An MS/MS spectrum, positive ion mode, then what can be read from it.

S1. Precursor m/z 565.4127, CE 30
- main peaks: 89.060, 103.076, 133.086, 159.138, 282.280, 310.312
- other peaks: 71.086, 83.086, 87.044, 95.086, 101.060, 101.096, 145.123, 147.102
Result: Low-mass fragments fit 133.086 C6H13O3+, 103.076 C5H11O2+, 89.060 C4H9O2+. Possible markers: 133.086 (polyethylene glycol unit), 89.060 (polyethylene glycol unit). The spectrum may be mixed. Retention time: 404 s.

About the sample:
Instrument: Thermo Orbitrap Exploris 120
Run details: method: positive ion mode; group: thermophile; strain: isolate FR1; material: sterilized milk culture; treatment: thermophilic isolate inoculated, 55 C for 48 hours; chromatography: Reversed phase; ACQUITY UPLC HSS T3 (150 x 2.1mm,1.8um)
Study: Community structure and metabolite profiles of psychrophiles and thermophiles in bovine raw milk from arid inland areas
